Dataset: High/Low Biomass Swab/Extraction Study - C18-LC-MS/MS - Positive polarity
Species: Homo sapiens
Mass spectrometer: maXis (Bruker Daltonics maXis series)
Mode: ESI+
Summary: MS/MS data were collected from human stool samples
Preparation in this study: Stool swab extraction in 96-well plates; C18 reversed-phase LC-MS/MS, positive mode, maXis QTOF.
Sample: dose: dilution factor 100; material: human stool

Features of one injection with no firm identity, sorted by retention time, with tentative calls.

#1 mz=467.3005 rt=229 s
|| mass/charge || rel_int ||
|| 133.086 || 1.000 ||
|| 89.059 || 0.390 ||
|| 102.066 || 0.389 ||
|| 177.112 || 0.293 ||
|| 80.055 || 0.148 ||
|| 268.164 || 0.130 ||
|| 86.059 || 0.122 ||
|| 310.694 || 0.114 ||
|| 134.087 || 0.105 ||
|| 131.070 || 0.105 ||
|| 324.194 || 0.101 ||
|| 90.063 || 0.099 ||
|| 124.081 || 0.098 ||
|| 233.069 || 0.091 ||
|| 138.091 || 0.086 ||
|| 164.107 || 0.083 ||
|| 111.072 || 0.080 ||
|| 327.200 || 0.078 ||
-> Ion formula probably C26H43O7+.
Fragment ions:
  131.070 C6H11O3+

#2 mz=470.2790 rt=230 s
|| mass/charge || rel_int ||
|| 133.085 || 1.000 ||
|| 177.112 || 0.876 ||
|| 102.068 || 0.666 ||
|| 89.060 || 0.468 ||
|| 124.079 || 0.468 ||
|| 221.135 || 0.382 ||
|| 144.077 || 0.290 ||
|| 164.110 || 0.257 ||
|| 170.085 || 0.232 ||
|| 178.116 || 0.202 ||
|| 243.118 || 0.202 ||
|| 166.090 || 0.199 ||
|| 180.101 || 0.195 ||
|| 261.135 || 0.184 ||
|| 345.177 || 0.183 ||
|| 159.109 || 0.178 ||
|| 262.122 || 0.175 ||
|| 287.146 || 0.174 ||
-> Low-mass fragments fit 89.060 C4H9O2+. Commonly read as 89.060 (polyethylene glycol unit), though other structures fit. No formula scored well. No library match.

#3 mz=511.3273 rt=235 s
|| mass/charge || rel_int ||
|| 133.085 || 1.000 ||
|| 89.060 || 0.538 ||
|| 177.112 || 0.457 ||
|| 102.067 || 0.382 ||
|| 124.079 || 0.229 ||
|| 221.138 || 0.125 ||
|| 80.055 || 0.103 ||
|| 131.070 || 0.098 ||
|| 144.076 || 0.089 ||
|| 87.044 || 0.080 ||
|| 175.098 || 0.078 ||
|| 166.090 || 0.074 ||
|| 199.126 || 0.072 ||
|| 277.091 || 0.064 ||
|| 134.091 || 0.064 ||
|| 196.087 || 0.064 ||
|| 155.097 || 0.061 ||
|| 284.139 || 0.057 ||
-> Low-mass fragments fit 144.076 C5H10N3O2+, 89.060 C4H9O2+, 87.044 C4H7O2+. Commonly read as 89.060 (polyethylene glycol unit), though other structures fit. No formula scored well. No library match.

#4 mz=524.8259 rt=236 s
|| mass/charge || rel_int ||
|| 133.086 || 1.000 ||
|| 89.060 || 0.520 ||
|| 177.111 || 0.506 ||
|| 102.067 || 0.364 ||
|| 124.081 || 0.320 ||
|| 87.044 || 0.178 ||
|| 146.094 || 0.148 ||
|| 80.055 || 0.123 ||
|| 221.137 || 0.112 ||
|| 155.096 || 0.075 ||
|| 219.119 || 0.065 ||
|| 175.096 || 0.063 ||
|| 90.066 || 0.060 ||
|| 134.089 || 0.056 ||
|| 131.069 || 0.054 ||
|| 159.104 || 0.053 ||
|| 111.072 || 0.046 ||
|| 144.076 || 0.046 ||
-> Low-mass fragments fit 89.060 C4H9O2+, 87.044 C4H7O2+. Commonly read as 89.060 (polyethylene glycol unit), though other structures fit. No formula scored well. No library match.

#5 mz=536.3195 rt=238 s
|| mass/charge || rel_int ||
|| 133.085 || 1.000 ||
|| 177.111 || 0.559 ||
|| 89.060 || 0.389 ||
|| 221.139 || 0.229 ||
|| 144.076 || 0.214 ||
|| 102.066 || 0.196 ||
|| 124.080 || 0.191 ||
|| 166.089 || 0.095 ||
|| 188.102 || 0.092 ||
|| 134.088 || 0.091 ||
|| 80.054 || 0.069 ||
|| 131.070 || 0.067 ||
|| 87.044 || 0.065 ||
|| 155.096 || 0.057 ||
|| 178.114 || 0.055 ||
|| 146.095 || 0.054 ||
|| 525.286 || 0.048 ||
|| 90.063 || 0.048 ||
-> Low-mass fragments fit 89.060 C4H9O2+, 87.044 C4H7O2+. Commonly read as 89.060 (polyethylene glycol unit), though other structures fit. No formula scored well. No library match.

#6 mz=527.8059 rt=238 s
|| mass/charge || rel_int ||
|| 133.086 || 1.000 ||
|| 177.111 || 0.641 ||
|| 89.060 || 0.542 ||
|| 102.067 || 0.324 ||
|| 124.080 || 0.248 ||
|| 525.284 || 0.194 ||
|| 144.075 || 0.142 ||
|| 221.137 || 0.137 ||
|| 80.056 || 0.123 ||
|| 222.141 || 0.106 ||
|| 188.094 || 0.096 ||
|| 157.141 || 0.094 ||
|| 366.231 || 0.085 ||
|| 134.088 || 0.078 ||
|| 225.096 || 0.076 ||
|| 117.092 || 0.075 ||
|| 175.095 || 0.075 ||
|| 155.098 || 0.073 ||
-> Low-mass fragments fit 144.075 C5H10N3O2+, 117.092 C6H13O2+, 89.060 C4H9O2+. Commonly read as 89.060 (polyethylene glycol unit), though other structures fit. No formula scored well. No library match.

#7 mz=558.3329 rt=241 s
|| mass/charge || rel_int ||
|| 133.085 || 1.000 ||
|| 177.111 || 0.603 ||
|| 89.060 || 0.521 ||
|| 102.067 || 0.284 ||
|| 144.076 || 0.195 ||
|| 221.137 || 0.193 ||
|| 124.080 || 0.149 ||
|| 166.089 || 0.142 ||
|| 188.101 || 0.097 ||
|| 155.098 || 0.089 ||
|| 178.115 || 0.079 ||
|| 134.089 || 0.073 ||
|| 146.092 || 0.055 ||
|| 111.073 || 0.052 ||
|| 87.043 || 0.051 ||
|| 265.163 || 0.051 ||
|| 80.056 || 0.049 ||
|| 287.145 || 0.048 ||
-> Low-mass fragments fit 144.076 C5H10N3O2+, 89.060 C4H9O2+, 87.043 C4H7O2+. Commonly read as 89.060 (polyethylene glycol unit), though other structures fit. No formula scored well. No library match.

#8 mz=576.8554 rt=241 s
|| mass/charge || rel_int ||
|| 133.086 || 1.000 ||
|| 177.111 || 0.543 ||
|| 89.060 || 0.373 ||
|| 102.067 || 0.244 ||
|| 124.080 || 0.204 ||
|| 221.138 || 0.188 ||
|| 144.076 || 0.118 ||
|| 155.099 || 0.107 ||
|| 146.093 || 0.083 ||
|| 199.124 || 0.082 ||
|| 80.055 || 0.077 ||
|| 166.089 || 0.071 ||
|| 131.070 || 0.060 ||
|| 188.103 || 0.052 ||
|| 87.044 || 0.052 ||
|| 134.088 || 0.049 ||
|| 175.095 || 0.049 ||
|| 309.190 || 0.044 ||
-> Low-mass fragments fit 89.060 C4H9O2+, 87.044 C4H7O2+. Commonly read as 89.060 (polyethylene glycol unit), though other structures fit. No formula scored well. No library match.

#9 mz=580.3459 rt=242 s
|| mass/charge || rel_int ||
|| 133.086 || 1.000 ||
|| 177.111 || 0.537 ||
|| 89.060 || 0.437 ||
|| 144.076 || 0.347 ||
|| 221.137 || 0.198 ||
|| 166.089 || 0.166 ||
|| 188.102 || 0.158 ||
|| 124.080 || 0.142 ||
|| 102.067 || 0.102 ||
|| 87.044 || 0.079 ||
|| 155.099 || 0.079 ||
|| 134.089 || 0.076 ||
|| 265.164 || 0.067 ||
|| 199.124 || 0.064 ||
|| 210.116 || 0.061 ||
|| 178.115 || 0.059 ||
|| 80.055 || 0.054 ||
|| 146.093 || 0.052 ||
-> Low-mass fragments fit 89.060 C4H9O2+, 87.044 C4H7O2+. Commonly read as 89.060 (polyethylene glycol unit), though other structures fit. No formula scored well. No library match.

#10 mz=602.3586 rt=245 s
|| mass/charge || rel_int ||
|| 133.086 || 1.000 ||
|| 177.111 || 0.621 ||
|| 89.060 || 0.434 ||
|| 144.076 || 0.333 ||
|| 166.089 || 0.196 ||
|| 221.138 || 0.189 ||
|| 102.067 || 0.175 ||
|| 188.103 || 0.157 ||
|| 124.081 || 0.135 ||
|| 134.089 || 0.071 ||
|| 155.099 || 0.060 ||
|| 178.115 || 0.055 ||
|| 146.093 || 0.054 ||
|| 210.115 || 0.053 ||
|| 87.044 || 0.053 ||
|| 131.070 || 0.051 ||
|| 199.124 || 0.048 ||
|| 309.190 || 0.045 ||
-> Low-mass fragments fit 89.060 C4H9O2+, 87.044 C4H7O2+. Commonly read as 89.060 (polyethylene glycol unit), though other structures fit. No formula scored well. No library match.

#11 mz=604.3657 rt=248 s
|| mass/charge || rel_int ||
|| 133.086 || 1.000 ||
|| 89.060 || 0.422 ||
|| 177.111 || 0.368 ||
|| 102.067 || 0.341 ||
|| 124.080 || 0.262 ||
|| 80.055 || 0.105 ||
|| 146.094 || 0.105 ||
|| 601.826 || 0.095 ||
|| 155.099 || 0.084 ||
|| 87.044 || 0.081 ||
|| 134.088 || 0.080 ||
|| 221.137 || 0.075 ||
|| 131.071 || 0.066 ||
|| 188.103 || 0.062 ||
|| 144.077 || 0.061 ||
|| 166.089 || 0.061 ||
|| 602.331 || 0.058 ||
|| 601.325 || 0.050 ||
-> Low-mass fragments fit 89.060 C4H9O2+, 87.044 C4H7O2+. Commonly read as 89.060 (polyethylene glycol unit), though other structures fit. No formula scored well. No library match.

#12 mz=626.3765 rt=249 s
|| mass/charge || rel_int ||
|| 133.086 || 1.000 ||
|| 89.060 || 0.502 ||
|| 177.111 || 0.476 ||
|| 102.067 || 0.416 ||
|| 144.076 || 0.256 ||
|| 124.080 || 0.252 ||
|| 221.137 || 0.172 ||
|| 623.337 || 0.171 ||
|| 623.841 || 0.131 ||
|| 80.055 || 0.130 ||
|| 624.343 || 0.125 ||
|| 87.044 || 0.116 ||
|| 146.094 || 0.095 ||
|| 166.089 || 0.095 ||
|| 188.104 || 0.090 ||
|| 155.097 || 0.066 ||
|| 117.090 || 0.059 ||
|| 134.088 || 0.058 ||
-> Low-mass fragments fit 89.060 C4H9O2+, 87.044 C4H7O2+. Commonly read as 89.060 (polyethylene glycol unit), though other structures fit. No formula scored well. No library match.

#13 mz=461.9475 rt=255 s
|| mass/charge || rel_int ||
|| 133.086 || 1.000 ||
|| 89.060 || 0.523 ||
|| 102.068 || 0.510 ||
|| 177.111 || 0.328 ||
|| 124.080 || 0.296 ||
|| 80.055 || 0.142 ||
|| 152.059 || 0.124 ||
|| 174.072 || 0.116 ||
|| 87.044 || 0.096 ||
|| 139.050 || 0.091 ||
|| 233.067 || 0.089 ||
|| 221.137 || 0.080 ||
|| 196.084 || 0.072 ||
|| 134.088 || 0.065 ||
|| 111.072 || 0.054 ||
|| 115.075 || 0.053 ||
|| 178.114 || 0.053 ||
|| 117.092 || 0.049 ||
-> Low-mass fragments fit 89.060 C4H9O2+, 87.044 C4H7O2+. Commonly read as 89.060 (polyethylene glycol unit), though other structures fit. No formula scored well. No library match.

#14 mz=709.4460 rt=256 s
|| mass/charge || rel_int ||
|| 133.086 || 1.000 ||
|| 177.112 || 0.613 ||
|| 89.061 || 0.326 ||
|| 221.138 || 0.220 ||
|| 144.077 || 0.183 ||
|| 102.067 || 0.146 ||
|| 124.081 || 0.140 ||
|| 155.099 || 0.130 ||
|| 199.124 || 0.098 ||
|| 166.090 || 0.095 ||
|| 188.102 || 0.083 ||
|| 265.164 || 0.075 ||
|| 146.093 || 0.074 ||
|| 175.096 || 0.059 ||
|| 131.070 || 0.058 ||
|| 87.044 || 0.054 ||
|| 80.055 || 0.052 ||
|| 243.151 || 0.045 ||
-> Low-mass fragments fit 89.061 C4H9O2+, 87.044 C4H7O2+. Commonly read as 89.061 (polyethylene glycol unit), though other structures fit. No formula scored well. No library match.

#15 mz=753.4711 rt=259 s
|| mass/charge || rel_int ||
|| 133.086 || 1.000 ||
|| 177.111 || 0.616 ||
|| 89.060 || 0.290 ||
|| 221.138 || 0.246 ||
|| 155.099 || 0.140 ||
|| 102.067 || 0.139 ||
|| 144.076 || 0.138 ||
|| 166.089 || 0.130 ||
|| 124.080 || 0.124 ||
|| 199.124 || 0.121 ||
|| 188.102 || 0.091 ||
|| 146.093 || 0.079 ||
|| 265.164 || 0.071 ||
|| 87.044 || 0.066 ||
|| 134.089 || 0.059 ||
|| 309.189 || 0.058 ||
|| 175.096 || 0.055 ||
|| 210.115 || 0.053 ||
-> Low-mass fragments fit 89.060 C4H9O2+, 87.044 C4H7O2+. Commonly read as 89.060 (polyethylene glycol unit), though other structures fit. No formula scored well. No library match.

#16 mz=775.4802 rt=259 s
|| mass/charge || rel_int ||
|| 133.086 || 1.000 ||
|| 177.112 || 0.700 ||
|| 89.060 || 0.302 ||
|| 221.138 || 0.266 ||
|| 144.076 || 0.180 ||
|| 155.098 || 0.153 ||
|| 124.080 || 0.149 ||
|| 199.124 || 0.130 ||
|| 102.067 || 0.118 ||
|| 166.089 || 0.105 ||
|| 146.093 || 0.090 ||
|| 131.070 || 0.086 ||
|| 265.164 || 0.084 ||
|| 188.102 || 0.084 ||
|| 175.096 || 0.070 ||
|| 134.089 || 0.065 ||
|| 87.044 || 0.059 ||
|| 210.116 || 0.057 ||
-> Low-mass fragments fit 89.060 C4H9O2+, 87.044 C4H7O2+. Commonly read as 89.060 (polyethylene glycol unit), though other structures fit. No formula scored well. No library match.

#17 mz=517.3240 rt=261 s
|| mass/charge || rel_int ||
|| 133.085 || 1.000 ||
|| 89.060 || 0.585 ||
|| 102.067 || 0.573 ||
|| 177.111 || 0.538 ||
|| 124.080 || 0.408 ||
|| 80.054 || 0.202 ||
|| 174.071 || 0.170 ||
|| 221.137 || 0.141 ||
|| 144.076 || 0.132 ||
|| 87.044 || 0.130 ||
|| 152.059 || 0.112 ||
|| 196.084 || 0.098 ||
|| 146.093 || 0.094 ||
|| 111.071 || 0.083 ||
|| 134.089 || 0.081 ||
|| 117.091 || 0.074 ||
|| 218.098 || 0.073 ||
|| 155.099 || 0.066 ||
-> Low-mass fragments fit 89.060 C4H9O2+, 87.044 C4H7O2+. Commonly read as 89.060 (polyethylene glycol unit), though other structures fit. No formula scored well. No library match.

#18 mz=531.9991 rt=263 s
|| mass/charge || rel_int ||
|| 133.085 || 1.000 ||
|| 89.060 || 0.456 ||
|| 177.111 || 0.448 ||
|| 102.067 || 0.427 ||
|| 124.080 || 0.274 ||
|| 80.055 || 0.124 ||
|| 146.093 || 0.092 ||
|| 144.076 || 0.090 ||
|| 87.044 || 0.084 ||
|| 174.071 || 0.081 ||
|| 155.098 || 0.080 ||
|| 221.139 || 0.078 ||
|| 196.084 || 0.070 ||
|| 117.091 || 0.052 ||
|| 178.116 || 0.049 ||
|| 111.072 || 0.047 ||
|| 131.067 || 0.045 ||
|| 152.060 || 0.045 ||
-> Low-mass fragments fit 144.076 C5H10N3O2+, 89.060 C4H9O2+, 87.044 C4H7O2+. Commonly read as 89.060 (polyethylene glycol unit), though other structures fit. No formula scored well. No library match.

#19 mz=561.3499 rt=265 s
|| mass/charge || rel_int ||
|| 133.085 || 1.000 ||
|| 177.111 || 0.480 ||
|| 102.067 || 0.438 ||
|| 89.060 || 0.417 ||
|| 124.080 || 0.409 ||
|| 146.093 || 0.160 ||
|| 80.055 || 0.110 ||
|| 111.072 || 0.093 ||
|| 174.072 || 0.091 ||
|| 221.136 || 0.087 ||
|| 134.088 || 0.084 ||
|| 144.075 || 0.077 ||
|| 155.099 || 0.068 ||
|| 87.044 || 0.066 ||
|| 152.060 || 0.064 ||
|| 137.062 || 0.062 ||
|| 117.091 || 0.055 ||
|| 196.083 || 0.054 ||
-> Low-mass fragments fit 89.060 C4H9O2+, 87.044 C4H7O2+. Commonly read as 89.060 (polyethylene glycol unit), though other structures fit. No formula scored well. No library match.

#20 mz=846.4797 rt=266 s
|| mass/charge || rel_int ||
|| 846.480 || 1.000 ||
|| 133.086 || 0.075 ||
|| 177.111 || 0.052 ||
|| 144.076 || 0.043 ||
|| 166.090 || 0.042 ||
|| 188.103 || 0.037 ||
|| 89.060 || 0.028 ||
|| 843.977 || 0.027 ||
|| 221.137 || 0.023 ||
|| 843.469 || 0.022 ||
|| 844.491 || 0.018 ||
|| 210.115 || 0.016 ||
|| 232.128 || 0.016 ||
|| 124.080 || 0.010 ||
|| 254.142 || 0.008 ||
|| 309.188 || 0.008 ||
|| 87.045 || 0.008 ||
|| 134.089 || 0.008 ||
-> Low-mass fragments fit 89.060 C4H9O2+, 87.045 C4H7O2+. Commonly read as 89.060 (polyethylene glycol unit), though other structures fit. No formula scored well. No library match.

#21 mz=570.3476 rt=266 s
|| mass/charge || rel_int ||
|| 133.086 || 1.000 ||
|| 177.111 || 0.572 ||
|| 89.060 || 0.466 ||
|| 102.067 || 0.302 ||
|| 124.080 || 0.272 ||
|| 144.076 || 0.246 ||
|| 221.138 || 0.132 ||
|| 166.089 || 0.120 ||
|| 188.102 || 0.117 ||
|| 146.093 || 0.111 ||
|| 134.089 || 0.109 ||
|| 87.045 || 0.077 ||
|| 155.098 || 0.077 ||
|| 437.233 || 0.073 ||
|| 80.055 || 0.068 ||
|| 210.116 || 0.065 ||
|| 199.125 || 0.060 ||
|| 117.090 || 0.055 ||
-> Low-mass fragments fit 89.060 C4H9O2+, 87.045 C4H7O2+. Commonly read as 89.060 (polyethylene glycol unit), though other structures fit. No formula scored well. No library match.

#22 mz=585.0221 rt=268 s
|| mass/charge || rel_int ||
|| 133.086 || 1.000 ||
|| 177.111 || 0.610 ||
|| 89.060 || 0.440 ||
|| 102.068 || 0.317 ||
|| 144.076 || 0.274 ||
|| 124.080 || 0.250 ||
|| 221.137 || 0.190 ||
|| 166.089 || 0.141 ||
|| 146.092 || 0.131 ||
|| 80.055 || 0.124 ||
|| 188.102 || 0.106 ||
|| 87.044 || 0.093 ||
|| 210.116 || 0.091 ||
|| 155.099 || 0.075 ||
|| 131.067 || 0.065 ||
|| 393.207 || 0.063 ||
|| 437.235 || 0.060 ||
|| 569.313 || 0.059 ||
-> Low-mass fragments fit 89.060 C4H9O2+, 87.044 C4H7O2+. Commonly read as 89.060 (polyethylene glycol unit), though other structures fit. No formula scored well. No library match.

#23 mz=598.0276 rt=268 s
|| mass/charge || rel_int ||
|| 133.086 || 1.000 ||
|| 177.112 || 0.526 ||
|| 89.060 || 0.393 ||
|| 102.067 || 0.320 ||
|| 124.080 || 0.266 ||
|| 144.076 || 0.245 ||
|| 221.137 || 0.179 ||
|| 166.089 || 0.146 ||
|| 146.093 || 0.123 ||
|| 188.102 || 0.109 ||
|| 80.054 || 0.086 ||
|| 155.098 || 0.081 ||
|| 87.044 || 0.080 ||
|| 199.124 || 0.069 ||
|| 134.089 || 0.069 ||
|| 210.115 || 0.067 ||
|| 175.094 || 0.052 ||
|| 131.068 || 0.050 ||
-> Low-mass fragments fit 89.060 C4H9O2+, 87.044 C4H7O2+. Commonly read as 89.060 (polyethylene glycol unit), though other structures fit. No formula scored well. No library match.

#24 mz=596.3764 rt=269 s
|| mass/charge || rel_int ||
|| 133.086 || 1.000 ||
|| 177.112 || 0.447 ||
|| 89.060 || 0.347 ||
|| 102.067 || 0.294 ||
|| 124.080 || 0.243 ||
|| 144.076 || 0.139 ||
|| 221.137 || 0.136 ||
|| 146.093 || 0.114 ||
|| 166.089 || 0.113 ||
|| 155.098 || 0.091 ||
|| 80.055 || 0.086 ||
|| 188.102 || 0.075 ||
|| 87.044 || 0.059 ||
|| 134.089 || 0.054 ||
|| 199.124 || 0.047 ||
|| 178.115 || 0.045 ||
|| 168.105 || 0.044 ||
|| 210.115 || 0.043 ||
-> Low-mass fragments fit 89.060 C4H9O2+, 87.044 C4H7O2+. Commonly read as 89.060 (polyethylene glycol unit), though other structures fit. No formula scored well. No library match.

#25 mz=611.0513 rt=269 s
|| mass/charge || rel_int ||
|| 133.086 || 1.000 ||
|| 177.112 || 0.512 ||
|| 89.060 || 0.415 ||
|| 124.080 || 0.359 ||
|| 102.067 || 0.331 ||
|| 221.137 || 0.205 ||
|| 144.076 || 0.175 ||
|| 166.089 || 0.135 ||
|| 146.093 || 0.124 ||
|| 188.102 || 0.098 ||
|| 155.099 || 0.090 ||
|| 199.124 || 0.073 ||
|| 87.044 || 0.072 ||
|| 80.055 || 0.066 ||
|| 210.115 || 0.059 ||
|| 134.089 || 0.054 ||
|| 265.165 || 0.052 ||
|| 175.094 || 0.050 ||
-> Low-mass fragments fit 89.060 C4H9O2+, 87.044 C4H7O2+. Commonly read as 89.060 (polyethylene glycol unit), though other structures fit. No formula scored well. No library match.
